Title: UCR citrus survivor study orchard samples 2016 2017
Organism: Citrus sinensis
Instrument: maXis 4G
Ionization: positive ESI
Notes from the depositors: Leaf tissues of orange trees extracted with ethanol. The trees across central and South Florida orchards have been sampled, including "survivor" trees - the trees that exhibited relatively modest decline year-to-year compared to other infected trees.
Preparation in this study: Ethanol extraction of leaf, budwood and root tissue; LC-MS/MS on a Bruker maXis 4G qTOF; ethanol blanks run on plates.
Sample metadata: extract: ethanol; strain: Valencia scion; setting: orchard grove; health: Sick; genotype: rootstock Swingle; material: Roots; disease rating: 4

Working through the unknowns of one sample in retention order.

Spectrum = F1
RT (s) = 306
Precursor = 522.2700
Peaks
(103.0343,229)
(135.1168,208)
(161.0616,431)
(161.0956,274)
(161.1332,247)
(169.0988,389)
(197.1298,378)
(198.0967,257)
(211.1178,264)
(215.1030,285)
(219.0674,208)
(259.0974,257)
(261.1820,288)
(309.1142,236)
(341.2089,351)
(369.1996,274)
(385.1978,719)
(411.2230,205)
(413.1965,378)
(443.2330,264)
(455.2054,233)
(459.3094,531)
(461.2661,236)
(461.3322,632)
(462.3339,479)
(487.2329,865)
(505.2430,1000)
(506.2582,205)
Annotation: Best ion formula, uncertain: C27H40NO9+.

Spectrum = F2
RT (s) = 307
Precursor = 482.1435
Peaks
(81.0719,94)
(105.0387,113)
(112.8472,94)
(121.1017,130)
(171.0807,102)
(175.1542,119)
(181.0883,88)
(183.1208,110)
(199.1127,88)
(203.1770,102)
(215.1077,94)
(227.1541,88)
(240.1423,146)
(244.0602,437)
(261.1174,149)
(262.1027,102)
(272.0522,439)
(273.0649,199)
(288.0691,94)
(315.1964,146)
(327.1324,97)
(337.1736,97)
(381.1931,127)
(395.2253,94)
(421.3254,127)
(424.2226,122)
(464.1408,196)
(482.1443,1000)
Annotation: Best ion formula, uncertain: C25H24NO9+. A better scan would help confirm this.

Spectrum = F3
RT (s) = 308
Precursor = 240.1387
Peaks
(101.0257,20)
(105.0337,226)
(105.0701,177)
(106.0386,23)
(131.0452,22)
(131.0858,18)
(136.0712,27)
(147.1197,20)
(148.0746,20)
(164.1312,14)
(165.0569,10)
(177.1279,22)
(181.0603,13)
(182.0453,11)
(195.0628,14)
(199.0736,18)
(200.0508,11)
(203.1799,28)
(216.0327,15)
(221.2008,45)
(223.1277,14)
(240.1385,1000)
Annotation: Best ion formula, uncertain: C16H18NO+.
Annotated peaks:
  240.1385 C16H18NO+ (precursor)
  131.0858 C10H11+
  105.0701 C8H9+
  105.0337 C7H5O+

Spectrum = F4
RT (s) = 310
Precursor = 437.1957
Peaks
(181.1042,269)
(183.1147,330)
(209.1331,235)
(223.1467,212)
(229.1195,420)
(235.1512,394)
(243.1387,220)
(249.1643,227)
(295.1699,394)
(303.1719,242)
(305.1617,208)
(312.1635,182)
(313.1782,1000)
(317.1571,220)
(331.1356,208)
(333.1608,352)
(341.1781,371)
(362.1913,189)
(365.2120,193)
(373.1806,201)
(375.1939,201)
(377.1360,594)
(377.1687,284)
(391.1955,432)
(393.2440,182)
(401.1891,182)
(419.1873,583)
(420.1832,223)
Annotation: Precursor loses CH2O2 + H2O to 373.1806.

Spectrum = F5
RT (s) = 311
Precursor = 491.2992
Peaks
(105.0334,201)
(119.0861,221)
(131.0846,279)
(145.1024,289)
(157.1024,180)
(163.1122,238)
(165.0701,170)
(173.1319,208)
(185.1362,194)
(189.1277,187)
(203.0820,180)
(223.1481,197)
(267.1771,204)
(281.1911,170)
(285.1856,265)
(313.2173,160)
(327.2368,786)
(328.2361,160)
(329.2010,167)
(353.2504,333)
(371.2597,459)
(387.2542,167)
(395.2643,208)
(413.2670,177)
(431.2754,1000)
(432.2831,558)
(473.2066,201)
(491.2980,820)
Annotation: By mass alone: 163.1122 C11H15O+, 119.0861 C9H11+.

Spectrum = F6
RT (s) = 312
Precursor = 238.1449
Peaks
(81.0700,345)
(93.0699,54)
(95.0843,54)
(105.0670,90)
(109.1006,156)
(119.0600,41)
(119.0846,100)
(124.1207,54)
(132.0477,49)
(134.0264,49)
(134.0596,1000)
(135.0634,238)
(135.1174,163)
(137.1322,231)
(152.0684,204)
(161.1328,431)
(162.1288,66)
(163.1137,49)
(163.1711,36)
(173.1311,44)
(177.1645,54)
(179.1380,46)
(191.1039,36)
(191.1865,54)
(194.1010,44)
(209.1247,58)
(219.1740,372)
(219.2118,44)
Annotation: By mass alone: 161.1328 C12H17+, 137.1322 C10H17+, 135.1174 C10H15+, 93.0699 C7H9+, 81.0700 C6H9+.

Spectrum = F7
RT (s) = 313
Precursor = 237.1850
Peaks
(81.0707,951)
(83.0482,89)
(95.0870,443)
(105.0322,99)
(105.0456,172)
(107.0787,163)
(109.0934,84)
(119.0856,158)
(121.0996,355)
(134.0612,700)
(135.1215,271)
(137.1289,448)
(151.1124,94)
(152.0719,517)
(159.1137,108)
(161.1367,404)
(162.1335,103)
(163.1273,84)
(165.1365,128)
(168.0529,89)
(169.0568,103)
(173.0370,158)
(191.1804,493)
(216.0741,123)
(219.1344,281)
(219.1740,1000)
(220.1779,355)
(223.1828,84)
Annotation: Composition C15H25O2+; not identified further. A better scan would help confirm this. Some main peaks are unassigned, so the spectrum may be mixed.

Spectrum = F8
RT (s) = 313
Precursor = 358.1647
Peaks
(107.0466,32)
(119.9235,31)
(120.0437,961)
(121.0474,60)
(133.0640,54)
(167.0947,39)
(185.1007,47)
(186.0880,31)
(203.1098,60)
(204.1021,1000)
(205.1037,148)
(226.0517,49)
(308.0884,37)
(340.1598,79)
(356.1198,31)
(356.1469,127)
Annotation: Best ion formula, uncertain: C20H24NO5+. A better scan would help confirm this.
Annotated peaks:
  204.1021 C12H14NO2+
  133.0640 C9H9O+
  120.0437 C7H6NO+

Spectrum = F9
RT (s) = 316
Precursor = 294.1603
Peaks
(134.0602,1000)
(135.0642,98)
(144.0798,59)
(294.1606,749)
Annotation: Likely N-[2-(1H-indol-3-yl)ethyl]-2-(methylamino)benzamide, CNc1ccccc1C(=O)NCCc1c[nH]c2ccccc12 (C18H19N3O, [M+H]+). Class: Indoles and derivatives.
Possible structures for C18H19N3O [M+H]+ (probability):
  0.80 N-[2-(1H-indol-3-yl)ethyl]-2-(methylamino)benzamide, CNc1ccccc1C(=O)NCCc1c[nH]c2ccccc12
  0.20 none of these
Annotated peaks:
  294.1606 C18H20N3O+ (precursor)
  134.0602 C8H8NO+ (piece *C(=O)c1ccccc1NC)

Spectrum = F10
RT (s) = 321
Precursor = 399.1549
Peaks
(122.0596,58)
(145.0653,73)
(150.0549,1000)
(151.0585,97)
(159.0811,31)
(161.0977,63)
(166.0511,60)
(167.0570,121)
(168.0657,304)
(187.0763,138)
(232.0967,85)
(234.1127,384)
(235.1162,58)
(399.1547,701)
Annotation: By mass alone: 168.0657 C8H10NO3+, 167.0570 C6H7N4O2+.

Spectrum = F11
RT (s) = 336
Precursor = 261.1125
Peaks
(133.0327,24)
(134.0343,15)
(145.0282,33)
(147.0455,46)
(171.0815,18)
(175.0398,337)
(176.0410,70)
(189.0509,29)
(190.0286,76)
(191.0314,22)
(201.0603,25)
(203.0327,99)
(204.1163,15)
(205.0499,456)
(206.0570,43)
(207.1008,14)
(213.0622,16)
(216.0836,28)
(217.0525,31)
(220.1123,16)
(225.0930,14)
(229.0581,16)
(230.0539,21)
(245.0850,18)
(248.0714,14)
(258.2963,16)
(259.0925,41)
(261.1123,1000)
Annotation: Ion C15H17O4+, likely [M+H]+ of C15H16O4; structure open. A better scan would help confirm this.
Possible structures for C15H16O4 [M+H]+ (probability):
  0.12 5-hydroxy-7-methoxy-6-(3-methylbut-2-enyl)chromen-2-one, COc1cc2oc(=O)ccc2c(O)c1CC=C(C)C
  0.03 Kanzonol Q, COc1c2c(cc3oc(=O)ccc13)OC(C)(C)CC2
  0.85 none of these
Annotated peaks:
  261.1123 C15H17O4+ (precursor)
  205.0499 C11H9O4+ (loss of C4H8)
  175.0398 C10H7O3+ (loss of C5H10O)
  145.0282 C9H5O2+

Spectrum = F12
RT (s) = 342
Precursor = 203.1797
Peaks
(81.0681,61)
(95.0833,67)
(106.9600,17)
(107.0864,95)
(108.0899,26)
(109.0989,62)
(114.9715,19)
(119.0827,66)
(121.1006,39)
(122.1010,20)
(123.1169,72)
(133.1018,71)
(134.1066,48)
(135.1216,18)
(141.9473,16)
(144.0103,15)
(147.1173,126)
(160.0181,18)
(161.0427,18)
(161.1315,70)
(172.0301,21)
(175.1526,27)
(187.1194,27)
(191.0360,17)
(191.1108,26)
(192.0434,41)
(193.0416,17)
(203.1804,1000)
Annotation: Composition C15H23+; not identified further. A better scan would help confirm this.

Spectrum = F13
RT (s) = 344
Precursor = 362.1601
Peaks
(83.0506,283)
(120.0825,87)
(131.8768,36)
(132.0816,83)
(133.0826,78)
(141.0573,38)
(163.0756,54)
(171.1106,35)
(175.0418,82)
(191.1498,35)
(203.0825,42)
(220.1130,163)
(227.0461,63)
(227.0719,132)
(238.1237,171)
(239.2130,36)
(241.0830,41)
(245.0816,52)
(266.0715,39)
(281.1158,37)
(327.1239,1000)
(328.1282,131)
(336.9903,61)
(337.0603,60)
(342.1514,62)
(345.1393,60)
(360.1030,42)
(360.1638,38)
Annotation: Ion C19H24NO6+, likely [M+NH4]+ of C19H20O6; structure open.
Annotated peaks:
  327.1239 C19H19O5+ (loss of H2O + NH3)
  245.0816 C14H13O4+
  238.1237 C16H16NO+
  220.1130 C16H14N+
  163.0756 C10H11O2+

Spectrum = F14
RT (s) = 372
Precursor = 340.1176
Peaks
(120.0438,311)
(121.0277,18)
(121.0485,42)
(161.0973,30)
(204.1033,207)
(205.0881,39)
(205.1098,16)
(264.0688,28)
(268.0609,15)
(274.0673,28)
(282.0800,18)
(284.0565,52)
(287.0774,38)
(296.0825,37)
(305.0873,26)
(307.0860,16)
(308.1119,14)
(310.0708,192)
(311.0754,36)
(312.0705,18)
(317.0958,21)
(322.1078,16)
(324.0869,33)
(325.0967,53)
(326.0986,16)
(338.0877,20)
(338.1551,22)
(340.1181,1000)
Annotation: Best ion formula, uncertain: C19H18NO5+. A better scan would help confirm this.
Possible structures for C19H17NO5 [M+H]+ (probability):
  0.16 Citracridone III, Cn1c2c(O)c(O)ccc2c(=O)c2c(O)cc3c(c21)C=CC(C)(C)O3
  0.07 COc1c(O)ccc2c(=O)c3c(O)cc4c(c3[nH]c12)C=CC(C)(C)O4
  0.05 COC1=CC(=O)c2cc3c4c(cc(O)c(OC)c4c2C1=O)CCN3C
  0.72 none of these
Annotated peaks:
  340.1181 C19H18NO5+ (precursor)
  324.0869 C18H14NO5+ (loss of CH4)
  322.1078 C19H16NO4+ (loss of H2O)
  310.0708 C17H12NO5+ (loss of C2H6)
  284.0565 C15H10NO5+ (loss of C4H8)
  268.0609 C15H10NO4+ (loss of C4H8O)
  205.0881 C15H11N+•
  121.0277 C7H5O2+
  120.0438 C7H6NO+

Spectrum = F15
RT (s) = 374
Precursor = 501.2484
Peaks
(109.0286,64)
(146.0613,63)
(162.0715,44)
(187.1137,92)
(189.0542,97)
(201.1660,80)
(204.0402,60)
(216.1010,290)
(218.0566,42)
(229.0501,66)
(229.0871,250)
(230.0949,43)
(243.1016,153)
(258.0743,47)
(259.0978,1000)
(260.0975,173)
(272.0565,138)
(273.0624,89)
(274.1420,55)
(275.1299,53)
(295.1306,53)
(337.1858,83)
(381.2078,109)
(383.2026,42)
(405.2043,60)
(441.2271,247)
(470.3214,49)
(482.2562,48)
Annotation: Best ion formula, uncertain: C28H37O8+.

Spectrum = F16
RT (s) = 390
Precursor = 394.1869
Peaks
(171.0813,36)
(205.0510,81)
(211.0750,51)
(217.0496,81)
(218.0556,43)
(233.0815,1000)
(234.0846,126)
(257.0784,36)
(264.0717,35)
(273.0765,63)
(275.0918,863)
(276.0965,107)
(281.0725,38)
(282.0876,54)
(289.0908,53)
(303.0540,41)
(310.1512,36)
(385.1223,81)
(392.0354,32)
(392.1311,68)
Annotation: Ion C20H28NO7+, likely [M+NH4]+ of C20H24O7; structure open. A better scan would help confirm this.
Annotated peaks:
  275.0918 C15H15O5+
  233.0815 C13H13O4+
  217.0496 C12H9O4+
  211.0750 C14H11O2+

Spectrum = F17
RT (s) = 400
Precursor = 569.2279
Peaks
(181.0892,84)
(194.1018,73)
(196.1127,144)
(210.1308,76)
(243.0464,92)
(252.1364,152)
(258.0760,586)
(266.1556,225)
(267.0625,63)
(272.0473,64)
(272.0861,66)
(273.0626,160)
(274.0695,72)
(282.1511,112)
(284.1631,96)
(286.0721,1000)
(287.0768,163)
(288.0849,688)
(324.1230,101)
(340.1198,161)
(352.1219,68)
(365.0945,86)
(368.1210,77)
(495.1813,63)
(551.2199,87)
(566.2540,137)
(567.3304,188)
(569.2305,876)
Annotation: Tentative formulas, best first: C25H37N4O9S+ 0.24.

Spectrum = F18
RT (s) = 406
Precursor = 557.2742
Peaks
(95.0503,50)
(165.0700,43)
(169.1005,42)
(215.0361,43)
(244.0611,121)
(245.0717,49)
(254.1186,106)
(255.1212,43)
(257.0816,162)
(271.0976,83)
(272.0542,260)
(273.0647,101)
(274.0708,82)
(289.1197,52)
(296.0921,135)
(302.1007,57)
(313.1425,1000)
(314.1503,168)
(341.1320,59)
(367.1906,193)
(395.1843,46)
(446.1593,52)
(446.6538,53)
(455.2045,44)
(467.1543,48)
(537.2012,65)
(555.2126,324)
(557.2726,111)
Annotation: Composition C31H41O9+; not identified further. A better scan would help confirm this.

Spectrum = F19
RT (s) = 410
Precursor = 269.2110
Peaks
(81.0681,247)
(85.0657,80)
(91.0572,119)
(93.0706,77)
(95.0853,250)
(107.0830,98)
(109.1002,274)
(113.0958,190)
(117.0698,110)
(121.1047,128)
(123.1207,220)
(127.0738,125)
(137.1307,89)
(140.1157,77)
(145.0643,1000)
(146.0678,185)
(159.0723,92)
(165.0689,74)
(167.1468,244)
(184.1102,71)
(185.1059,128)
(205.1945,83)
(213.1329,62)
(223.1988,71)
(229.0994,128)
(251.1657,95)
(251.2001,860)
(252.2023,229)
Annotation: Composition C16H29O3+; not identified further.
